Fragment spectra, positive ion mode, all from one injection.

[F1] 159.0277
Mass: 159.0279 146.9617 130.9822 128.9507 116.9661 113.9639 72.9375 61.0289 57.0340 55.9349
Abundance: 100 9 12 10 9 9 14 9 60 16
Reads as inorganic or metal-containing ion. This scan alone may not settle the call. (p = 0.78). Retention 0.4 min.

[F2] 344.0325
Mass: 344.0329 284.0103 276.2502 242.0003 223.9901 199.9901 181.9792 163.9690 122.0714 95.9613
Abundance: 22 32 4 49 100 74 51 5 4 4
Mass differences fit C6H10O5 to 181.9792. Candidate ion formulas, none certain: C17H11ClNO5+ (score 0.10, explains 84%). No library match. Retention 0.3 min.

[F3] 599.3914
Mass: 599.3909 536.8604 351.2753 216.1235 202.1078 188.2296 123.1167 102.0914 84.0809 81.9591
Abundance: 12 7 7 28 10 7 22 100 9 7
Fragments with one fitting formula: 123.1167 C9H15+, 102.0914 C5H12NO+, 84.0809 C5H10N+. Candidate ion formulas, none certain: C31H55N2O9+ (score 0.09, explains 69%). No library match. Retention 2.6 min.

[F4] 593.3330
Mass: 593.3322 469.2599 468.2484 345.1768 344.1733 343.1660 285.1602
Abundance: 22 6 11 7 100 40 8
ann: [C33H45N4O6+ precursor] [C28H37O6+ (loss of C5H8N4)] [C26H34N3O5+ (loss of C7H11NO)] - [C19H24N2O4+•] [C19H23N2O4+] [C17H21N2O2+]
Likely formula C33H44N4O6 ([M+H]+, ion C33H45N4O6+). Likely class: Tetrapyrroles and derivatives. (p = 0.74). Retention 3.9 min.
Possible structures for C33H44N4O6 [M+H]+ (probability): CCC1=C(C)C(Cc2[nH]c(C=C3N=C(CC4NC(=O)C(C)C4CC)C(C)=C3CCC(=O)O)c(CCC(=O)O)c2C)NC1=O (in silico) (16%); something else (84%)

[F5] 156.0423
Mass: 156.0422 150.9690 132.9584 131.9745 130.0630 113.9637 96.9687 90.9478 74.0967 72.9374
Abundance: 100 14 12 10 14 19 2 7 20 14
Mass differences fit C3H9N to 96.9687. No confident formula. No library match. Retention 1.6 min.

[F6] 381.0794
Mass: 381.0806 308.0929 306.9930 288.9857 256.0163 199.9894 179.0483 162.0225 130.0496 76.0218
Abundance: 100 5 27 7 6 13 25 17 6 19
Fragments with one fitting formula: 130.0496 C5H8NO3+. No confident formula. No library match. Retention 0.3 min.

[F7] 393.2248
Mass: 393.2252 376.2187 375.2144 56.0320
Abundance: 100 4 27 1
ann: [C20H34NaO6+ precursor] - [C20H32NaO5+ (loss of H2O)] -
Likely formula C20H34O6 ([M+Na]+, ion C20H34NaO6+). (p = 0.78). Retention 3.9 min.
Possible structures for C20H34O6 [M+Na]+ (probability): 6-keto-PGF1a, CCCCCC(O)C=CC1C(O)CC(O)C1CC(=O)CCCCC(=O)O (43%); CCCCCC(O)C=CC1OC(C(O)CC=CCCCC(=O)O)CC1O (11%); CC1(O)CC23CC1CCC2C(C)(O)C1CC(O)C(C)(C)C1(O)C(O)C3O (10%); CCCCCC(O)C=CC(O)C1CC(O)C(CC=CCCCC(=O)O)O1 (7%); something else (29%)

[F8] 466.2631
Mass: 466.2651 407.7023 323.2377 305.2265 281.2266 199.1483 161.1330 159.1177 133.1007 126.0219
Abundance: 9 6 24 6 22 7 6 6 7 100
ann: [C25H40NO5S+ precursor] - [C23H31O+ (loss of C2H9NO4S)] [C23H29+ (loss of C2H11NO5S)] [C21H29+ (loss of C4H11NO5S)] [C15H19+] [C12H17+] [C12H15+] [C10H13+] [C2H8NO3S+]
Composition C25H40NO5S+; not identified further. Likely class: Steroids and steroid derivatives. This scan alone may not settle the call. (p = 0.95). Retention 3.4 min.

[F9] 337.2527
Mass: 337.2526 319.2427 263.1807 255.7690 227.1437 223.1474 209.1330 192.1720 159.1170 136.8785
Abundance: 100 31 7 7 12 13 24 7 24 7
ann: [C24H33O+ precursor] [C24H31+ (loss of H2O)] - - [C16H19O+ (loss of C8H14)] [C17H19+ (loss of C7H14O)] [C16H17+ (loss of C8H16O)] - [C12H15+ (loss of C12H18O)] -
Tentative composition C24H33O+. (p = 0.83). Retention 3.7 min.

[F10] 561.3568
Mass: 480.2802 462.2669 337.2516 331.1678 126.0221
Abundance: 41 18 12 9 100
ann: - [C26H40NO4S+ (loss of C2H13NO3)] [C16H37N2O3S+] [C15H27N2O4S+] [C2H8NO3S+]
Tentative composition C28H53N2O7S+. (p = 0.61). Retention 3.9 min.
Possible structures for C28H49NO7S [M+NH4]+ (probability): CCC1C(O)C2C3CCC(C(C)CCC(=O)NCCS(=O)(=O)O)C3(C)CC(O)C2C2(C)CCC(O)CC12 (11%); something else (89%)

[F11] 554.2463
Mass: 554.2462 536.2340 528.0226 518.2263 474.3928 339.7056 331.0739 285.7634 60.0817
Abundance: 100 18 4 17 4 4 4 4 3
Tentative composition C30H34F2N3O5+. Retention 3.9 min.

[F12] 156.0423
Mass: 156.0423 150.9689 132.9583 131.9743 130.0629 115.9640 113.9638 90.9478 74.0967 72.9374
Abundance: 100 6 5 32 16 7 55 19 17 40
No confident formula. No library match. Retention 3.1 min.

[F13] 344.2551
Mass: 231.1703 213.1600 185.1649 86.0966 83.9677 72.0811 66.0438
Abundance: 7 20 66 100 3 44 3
ann: [C11H23N2O3+ (loss of C6H11NO)] [C11H21N2O2+ (loss of C6H13NO2)] [C10H21N2O+ (loss of C7H13NO3)] [C5H12N+] - [C4H10N+] -
[M+H]+ of C17H33N3O4; a weak lead is Val-Leu-Ile, CCC(C)C(NC(=O)C(CC(C)C)NC(=O)C(N)C(C)C)C(=O)O or something close to it. Likely class: Polypeptides. (p = 0.52). Retention 2.8 min.
Possible structures for C17H33N3O4 [M+H]+ (probability): Val-Ile-Ile, CCC(C)C(NC(=O)C(NC(=O)C(N)C(C)C)C(C)CC)C(=O)O (6%); Val-Ile-Leu, CCC(C)C(NC(=O)C(N)C(C)C)C(=O)NC(CC(C)C)C(=O)O (4%); Val-Leu-Ile, CCC(C)C(NC(=O)C(CC(C)C)NC(=O)C(N)C(C)C)C(=O)O (3%); something else (87%)

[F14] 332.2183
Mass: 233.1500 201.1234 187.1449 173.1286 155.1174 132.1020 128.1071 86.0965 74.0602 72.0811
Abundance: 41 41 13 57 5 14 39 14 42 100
ann: [C10H21N2O4+ (loss of C5H9NO)] [C9H17N2O3+ (loss of C6H13NO2)] [C9H19N2O2+ (loss of C6H11NO3)] [C8H17N2O2+ (loss of C7H13NO3)] [C8H15N2O+ (loss of C7H15NO4)] [C6H14NO2+] [C7H14NO+] [C5H12N+] [C3H8NO+] [C4H10N+]
Likely formula C15H29N3O5 ([M+H]+, ion C15H30N3O5+). Likely class: Polypeptides. (p = 1.00). Retention 2.3 min.
Possible structures for C15H29N3O5 [M+H]+ (probability): Val-Thr-Leu, CC(C)CC(NC(=O)C(NC(=O)C(N)C(C)C)C(C)O)C(=O)O (16%); Val-Thr-Ile, CCC(C)C(NC(=O)C(NC(=O)C(N)C(C)C)C(C)O)C(=O)O (6%); something else (78%)

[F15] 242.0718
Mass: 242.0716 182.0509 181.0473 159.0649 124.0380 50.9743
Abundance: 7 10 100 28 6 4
Tentatively triacetin, CC(=O)OCC(COC(C)=O)OC(C)=O (C9H14O6, [M+Na]+). What was isolated is the M+1 isotope of that ion. (p = 0.54). Retention 1.0 min.

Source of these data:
Source: Mus musculus
MS platform: Q Exactive
Sample: material: gallbladder; method: reverse phase C18, positive ESI, Q Exactive; extract: methanol-water (1:1)
Data set: ABX 3D Mouse Plates 1-16
Accession: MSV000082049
